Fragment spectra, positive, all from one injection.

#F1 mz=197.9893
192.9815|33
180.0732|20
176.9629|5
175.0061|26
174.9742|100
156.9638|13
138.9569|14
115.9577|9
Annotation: Likely inorganic or metal-containing ion. Elutes at 177 s.

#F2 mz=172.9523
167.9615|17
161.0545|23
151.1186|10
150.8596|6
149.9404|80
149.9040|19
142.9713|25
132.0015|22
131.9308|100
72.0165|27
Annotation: Likely inorganic or metal-containing ion. Elutes at 214 s.

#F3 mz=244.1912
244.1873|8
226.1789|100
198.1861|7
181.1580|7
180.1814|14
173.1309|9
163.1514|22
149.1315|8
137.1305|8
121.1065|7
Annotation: Likely N-Undecanoylglycine, CCCCCCCCCCC(=O)NCC(=O)O or a close isomer (C13H25NO3, [M+H]+). This scan alone may not settle the call. Elutes at 239 s.
Fragment ions: 244.1873: C13H26NO3+ (precursor) | 226.1789: C13H24NO2+ (loss of H2O) | 198.1861: C12H24NO+ (loss of CH2O2) | 181.1580: C12H21O+ (loss of CH5NO2) | 173.1309: C13H17+ (loss of H9NO3) | 149.1315: C11H17+ (loss of C2H9NO3)
Candidates for C13H25NO3 [M+H]+, with the chance of each: 47% N-Undecanoylglycine, CCCCCCCCCCC(=O)NCC(=O)O | 53% other

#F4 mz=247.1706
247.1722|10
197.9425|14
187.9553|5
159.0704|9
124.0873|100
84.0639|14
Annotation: The ion at 124.0873 would be the monomer if this is a proton-bound dimer. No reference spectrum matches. Tentative formulas, best first: C16H23O2+ (score 0.17, explains 44%). Elutes at 286 s.

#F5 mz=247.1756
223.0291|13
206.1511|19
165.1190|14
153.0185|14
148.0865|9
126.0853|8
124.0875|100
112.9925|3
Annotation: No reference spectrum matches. Tentative formulas, best first: C10H23N4O3+ (score 0.12, explains 53%). Elutes at 359 s.

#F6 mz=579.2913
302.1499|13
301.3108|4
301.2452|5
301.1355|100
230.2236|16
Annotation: Ion formula probably C32H44NaO8+. Another ion of the same compound would help confirm this. Some main peaks are unassigned, so the spectrum may be mixed. Elutes at 374 s.

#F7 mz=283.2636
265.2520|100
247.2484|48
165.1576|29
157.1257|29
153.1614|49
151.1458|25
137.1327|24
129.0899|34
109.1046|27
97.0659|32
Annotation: A weak lead: FA 18:1, C18H34O2, [M+H]+. Elutes at 426 s.

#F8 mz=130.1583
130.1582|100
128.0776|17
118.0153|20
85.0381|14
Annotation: Ion formula probably C8H20N+. Elutes at 442 s.

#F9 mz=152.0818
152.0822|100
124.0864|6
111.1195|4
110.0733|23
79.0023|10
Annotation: Ion C7H10N3O+, likely [M+H]+ of C7H9N3O; structure open. Elutes at 589 s.

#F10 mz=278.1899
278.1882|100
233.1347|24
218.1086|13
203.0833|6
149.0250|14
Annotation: Ion formula C20H24N+; adduct and structure open. Elutes at 599 s.

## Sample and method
Sample origin: Rosmarinus officinalis
Acquired on: Maxis II qTOF
Method: Maxis II qTOF
Material: stem
Setting: plant zone 3
Title: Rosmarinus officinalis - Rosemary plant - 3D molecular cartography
